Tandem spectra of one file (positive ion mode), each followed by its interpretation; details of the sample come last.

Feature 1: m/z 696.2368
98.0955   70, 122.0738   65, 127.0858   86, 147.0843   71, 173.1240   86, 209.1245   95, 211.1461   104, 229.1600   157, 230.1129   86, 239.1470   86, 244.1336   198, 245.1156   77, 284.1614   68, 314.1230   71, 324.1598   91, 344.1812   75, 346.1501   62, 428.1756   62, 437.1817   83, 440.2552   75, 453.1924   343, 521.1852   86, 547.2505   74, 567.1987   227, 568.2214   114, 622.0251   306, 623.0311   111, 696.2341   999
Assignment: By mass alone: 98.0955 C6H12N+. Retention 7.9 min.

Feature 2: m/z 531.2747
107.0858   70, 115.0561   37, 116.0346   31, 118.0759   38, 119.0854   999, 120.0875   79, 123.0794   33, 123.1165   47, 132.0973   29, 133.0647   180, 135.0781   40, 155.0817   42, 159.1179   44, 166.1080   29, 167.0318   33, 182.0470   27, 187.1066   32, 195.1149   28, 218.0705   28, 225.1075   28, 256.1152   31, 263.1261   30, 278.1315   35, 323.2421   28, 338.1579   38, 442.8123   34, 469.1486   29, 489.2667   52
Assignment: By mass alone: 119.0854 C9H11+, 107.0858 C8H11+. Retention 9.5 min.

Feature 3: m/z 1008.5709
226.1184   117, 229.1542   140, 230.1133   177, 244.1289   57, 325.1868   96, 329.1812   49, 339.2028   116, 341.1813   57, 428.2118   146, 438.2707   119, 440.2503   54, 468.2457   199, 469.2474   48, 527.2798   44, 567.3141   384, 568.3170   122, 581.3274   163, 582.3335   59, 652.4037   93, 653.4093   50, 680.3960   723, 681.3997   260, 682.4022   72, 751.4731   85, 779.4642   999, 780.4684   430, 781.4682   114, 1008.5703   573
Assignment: [M+H]+ of C46H77N11O14; a weak lead is CCC(C)C(NC(=O)C(CCC(=O)O)NC(=O)C(CC(C)C)NC(=O)C(CCC(N)=O)NC(=O)C1CCCN1C(=O)C(N)C(C)C)C(=O)NC(C(=O)N1CCCC1C(=O)NC(CC(N)=O)C(=O)O)C(C)C or something close to it. Retention 4.7 min.
Possible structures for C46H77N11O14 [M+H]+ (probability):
- CCC(C)C(NC(=O)C(CCC(=O)O)NC(=O)C(CC(C)C)NC(=O)C(CCC(N)=O)NC(=O)C1CCCN1C(=O)C(N)C(C)C)C(=O)NC(C(=O)N1CCCC1C(=O)NC(CC(N)=O)C(=O)O)C(C)C: 0.63
- something else: 0.37
Peak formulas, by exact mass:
- 226.1184 = C10H16N3O3+
- 229.1542 = C11H21N2O3+
- 339.2028 = C17H23N8+
- 1008.5703 = C46H78N11O14+ (precursor)

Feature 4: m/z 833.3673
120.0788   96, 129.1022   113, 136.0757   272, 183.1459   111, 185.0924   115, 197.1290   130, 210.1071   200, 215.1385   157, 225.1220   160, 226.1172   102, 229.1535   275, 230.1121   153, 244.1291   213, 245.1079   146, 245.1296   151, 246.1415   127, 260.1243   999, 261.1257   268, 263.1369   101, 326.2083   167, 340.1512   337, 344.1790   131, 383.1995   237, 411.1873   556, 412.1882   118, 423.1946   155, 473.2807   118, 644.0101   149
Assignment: By mass alone: 136.0757 C8H10NO+, 129.1022 C6H13N2O+. Possible markers: 136.0757 (tyrosine immonium). Retention 5.7 min.

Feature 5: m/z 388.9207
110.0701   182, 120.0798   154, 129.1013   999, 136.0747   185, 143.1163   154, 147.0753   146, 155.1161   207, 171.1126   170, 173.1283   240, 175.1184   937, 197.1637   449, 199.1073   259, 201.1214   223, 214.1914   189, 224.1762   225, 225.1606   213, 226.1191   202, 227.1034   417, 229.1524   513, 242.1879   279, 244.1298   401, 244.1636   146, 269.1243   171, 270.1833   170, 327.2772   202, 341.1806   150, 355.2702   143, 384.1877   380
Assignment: By mass alone: 147.0753 C5H11N2O3+, 120.0798 C8H10N+, 110.0701 C5H8N3+. Possible markers: 120.0798 (phenylalanine immonium), 110.0701 (histidine immonium). Retention 3.8 min.

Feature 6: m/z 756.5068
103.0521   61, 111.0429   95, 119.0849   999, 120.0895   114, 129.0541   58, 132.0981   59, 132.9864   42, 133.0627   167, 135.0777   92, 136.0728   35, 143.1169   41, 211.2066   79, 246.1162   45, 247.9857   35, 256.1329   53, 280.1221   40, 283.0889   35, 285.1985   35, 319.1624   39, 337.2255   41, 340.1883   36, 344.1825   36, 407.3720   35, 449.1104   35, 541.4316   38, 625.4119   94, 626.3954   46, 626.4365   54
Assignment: By mass alone: 129.0541 C6H9O3+, 119.0849 C9H11+. Retention 10.8 min.

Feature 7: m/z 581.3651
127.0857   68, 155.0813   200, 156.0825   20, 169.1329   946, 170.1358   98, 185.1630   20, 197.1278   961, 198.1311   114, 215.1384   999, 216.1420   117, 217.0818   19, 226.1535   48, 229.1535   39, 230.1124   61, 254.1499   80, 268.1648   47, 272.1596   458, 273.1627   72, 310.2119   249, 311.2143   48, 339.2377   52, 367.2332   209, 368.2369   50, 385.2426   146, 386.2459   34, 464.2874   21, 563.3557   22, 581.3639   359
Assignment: [M+H]+ of C28H48N6O7; a weak lead is CC(C)CC(NC(=O)C(NC(=O)C1CCCN1)C(C)C)C(=O)NCC(=O)N1CCCC1C(=O)NC(C(=O)O)C(C)C or something close to it. Likely class: Polypeptides. Retention 4.5 min.
Possible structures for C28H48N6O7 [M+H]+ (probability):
- CC(C)CC(NC(=O)C(NC(=O)C1CCCN1)C(C)C)C(=O)NCC(=O)N1CCCC1C(=O)NC(C(=O)O)C(C)C: 0.20
- something else: 0.80
Peak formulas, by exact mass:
- 127.0857 = C6H11N2O+
- 155.0813 = C7H11N2O2+
- 169.1329 = C9H17N2O+
- 197.1278 = C10H17N2O2+
- 215.1384 = C10H19N2O3+
- 226.1535 = C11H20N3O2+
- 230.1124 = C9H16N3O4+
- 268.1648 = C13H22N3O3+
- 272.1596 = C12H22N3O4+
- 310.2119 = C16H28N3O3+
- 367.2332 = C18H31N4O4+
- 385.2426 = C18H33N4O5+ loss of C10H16N2O2
- 581.3639 = C28H49N6O7+ (precursor)

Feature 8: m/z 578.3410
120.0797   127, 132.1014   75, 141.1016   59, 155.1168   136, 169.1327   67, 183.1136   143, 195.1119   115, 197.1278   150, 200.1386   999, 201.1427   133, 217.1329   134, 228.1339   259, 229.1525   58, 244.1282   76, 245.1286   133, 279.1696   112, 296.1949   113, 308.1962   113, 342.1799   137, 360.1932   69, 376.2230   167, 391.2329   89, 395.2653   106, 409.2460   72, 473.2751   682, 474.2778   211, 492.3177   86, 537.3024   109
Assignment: By mass alone: 169.1327 C9H17N2O+, 141.1016 C7H13N2O+, 132.1014 C6H14NO2+, 120.0797 C8H10N+. Retention 5.5 min.

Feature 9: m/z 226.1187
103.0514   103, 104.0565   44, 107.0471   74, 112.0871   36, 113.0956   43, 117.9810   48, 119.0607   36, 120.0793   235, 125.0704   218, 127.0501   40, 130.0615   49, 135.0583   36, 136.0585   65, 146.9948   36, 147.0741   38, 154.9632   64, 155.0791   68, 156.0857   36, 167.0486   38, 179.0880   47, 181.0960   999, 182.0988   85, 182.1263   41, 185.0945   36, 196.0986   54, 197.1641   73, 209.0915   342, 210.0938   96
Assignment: Tentative composition C10H16N3O3+. Retention 2.6 min.
Peak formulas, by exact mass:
- 113.0956 = C7H13O+ loss of C3H3N3O2
- 120.0793 = C8H10N+ loss of C2H6N2O3
- 125.0704 = C6H9N2O+ loss of C4H7NO2
- 181.0960 = C9H13N2O2+ loss of CH3NO
- 209.0915 = C10H13N2O3+ loss of NH3

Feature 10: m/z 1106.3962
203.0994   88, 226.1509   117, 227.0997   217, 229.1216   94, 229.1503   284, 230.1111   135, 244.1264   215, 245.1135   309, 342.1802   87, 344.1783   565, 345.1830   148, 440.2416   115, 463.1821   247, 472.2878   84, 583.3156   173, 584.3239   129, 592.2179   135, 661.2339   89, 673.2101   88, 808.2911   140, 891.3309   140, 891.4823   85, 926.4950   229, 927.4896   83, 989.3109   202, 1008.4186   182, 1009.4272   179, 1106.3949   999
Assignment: Precursor loses H3PO4 to 1008.4186. Retention 6.1 min.

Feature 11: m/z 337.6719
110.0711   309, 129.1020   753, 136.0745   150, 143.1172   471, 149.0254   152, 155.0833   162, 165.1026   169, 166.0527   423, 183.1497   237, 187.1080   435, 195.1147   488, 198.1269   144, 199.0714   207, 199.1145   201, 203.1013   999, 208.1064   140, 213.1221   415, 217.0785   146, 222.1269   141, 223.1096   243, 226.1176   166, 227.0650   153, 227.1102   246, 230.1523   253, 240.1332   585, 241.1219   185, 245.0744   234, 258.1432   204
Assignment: By mass alone: 129.1020 C6H13N2O+. Retention 1.8 min.

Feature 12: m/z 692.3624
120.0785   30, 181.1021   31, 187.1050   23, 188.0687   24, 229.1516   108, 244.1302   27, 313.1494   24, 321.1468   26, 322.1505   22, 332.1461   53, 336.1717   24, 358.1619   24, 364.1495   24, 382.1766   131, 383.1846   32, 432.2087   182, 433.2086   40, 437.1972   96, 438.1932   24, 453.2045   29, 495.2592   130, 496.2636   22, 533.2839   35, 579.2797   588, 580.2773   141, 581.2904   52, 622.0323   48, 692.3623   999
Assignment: C35H51N5NaO8+; most likely C35H51N5O8 as [M+Na]+. No structure assigned. This ion alone may not settle the call. Retention 7.7 min.
Peak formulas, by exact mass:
- 120.0785 = C6H11NNa+
- 229.1516 = C9H22N2NaO3+
- 244.1302 = C13H19NNaO2+
- 313.1494 = C13H21N4O5+
- 321.1468 = C21H21O3+
- 382.1766 = C24H25NNaO2+
- 383.1846 = C23H27O5+
- 437.1972 = C18H30N4NaO7+
- 438.1932 = C17H29N5NaO7+
- 581.2904 = C29H42N4NaO7+ loss of C6H9NO
- 692.3623 = C35H51N5NaO8+ (precursor)

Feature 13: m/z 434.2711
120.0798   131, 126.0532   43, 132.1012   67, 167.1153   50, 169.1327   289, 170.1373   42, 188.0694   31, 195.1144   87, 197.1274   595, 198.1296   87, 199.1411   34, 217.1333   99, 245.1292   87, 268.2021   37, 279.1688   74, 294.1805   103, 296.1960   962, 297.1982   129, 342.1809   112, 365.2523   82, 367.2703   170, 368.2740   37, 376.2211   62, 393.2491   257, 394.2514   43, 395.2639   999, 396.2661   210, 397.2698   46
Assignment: By mass alone: 169.1327 C9H17N2O+, 132.1012 C6H14NO2+, 120.0798 C8H10N+. Retention 5.4 min.

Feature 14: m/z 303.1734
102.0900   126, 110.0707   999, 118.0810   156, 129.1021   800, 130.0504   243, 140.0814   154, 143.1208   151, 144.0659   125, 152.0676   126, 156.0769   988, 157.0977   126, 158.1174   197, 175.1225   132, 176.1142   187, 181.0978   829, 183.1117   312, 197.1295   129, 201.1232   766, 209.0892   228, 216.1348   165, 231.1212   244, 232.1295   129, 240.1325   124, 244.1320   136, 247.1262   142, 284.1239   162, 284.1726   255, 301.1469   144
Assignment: By mass alone: 158.1174 C8H16NO2+, 129.1021 C6H13N2O+. Retention 2.8 min.

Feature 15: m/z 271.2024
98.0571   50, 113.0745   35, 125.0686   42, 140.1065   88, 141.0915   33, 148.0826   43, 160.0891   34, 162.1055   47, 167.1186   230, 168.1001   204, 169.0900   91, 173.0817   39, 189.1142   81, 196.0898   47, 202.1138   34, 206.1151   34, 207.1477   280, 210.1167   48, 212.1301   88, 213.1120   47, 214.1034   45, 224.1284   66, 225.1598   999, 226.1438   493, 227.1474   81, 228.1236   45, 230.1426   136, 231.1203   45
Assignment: Precursor loses C2H7N to 226.1438, C2H6O to 225.1598. By mass alone: 140.1065 C8H14NO+. Retention 13.0 min.

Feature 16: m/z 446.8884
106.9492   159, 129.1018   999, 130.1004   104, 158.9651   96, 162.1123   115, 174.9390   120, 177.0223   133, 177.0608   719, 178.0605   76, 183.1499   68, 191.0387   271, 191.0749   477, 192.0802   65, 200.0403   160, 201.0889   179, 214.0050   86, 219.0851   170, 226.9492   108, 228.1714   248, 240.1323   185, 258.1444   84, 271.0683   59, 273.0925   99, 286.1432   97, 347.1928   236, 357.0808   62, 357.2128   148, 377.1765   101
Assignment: By mass alone: 162.1123 C7H16NO3+, 129.1018 C6H13N2O+. Retention 1.0 min.

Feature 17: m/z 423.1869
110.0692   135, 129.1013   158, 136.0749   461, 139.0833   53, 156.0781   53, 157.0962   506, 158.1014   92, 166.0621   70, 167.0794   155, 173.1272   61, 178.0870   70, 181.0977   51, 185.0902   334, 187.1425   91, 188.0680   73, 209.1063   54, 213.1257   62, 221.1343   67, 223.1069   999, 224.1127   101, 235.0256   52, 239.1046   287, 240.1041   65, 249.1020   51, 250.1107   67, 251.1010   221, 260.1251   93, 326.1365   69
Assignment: Tentative composition C19H27N4O7+. Retention 2.4 min.
Peak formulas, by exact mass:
- 129.1013 = C6H13N2O+
- 136.0749 = C8H10NO+
- 157.0962 = C7H13N2O2+
- 173.1272 = C8H17N2O2+
- 187.1425 = C9H19N2O2+
- 209.1063 = C14H13N2+
- 213.1257 = C15H17O+
- 223.1069 = C11H15N2O3+
- 249.1020 = C16H13N2O+ loss of C3H14N2O6
- 251.1010 = C12H15N2O4+ loss of C7H12N2O3

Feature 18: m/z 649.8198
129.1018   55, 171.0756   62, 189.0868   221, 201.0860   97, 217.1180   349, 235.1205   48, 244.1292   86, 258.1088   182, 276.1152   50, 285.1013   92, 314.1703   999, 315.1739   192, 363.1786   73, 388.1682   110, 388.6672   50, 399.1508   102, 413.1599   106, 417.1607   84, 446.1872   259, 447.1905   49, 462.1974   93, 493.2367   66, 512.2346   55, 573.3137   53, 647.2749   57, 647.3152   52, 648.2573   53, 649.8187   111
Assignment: By mass alone: 171.0756 C7H11N2O3+, 129.1018 C6H13N2O+. Retention 3.7 min.

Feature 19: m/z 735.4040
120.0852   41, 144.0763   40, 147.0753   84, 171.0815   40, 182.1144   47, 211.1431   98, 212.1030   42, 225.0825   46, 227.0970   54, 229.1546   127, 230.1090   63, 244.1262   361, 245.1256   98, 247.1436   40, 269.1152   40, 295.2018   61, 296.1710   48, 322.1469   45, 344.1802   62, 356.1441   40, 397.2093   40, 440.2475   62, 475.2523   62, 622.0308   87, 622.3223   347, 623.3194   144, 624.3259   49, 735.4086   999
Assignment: By mass alone: 147.0753 C5H11N2O3+, 144.0763 C5H10N3O2+. Retention 6.6 min.

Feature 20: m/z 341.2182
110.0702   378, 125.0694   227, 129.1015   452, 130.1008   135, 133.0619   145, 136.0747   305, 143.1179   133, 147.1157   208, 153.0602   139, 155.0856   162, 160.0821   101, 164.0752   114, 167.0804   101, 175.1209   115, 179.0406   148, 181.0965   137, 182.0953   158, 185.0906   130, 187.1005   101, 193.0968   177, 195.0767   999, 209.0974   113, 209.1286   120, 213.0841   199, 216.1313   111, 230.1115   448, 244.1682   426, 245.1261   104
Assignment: By mass alone: 147.1157 C11H15+, 143.1179 C7H15N2O+, 129.1015 C6H13N2O+, 110.0702 C5H8N3+. Possible markers: 110.0702 (histidine immonium). Retention 1.9 min.

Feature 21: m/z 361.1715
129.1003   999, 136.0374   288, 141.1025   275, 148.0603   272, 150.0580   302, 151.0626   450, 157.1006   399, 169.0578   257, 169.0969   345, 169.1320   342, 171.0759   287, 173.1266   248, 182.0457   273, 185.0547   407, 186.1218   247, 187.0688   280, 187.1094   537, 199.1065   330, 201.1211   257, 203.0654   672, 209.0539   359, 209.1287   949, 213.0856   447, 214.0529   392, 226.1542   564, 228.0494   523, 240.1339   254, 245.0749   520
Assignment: C14H25N4O7+; most likely C14H24N4O7 as [M+H]+. No structure assigned. This scan alone may not settle the call. Retention 1.2 min.
Possible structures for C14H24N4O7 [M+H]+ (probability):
- Val-Asn-Glu, CC(C)C(N)C(=O)NC(CC(N)=O)C(=O)NC(CCC(=O)O)C(=O)O: 0.42
- something else: 0.58
Peak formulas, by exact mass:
- 136.0374 = C5H4N4O+•
- 141.1025 = C7H13N2O+
- 148.0603 = C5H10NO4+
- 151.0626 = C8H9NO2+•
- 157.1006 = C12H13+
- 169.0969 = C8H13N2O2+ loss of C6H12N2O5
- 169.1320 = C9H17N2O+ loss of C5H8N2O6
- 171.0759 = C7H11N2O3+ loss of C7H14N2O4
- 182.0457 = C11H6N2O+•
- 185.0547 = C7H9N2O4+ loss of C7H16N2O3
- 187.1094 = C11H13N3+•
- 199.1065 = C9H15N2O3+ loss of C5H10N2O4
- 203.0654 = C7H11N2O5+ loss of C7H14N2O2
- 213.0856 = C9H13N2O4+ loss of C5H12N2O3
- 226.1542 = C11H20N3O2+ loss of C3H5NO5
- 228.0494 = C9H10NO6+ loss of C5H15N3O
- 240.1339 = C11H18N3O3+ loss of C3H7NO4
- 245.0749 = C9H13N2O6+ loss of C5H12N2O

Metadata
Species: Cutibacterium acnes
Acquired on: maXis
Study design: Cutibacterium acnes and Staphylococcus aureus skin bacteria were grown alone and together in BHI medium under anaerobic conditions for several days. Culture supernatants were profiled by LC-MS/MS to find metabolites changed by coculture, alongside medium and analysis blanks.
This injection: time: day 10; medium: BHI broth, anaerobic; material: culture supernatant; treatment: monoculture; strain: KPA171202; extract: methanol-water (4:1)
Study: C.acnes and S.aureus BHI coculture
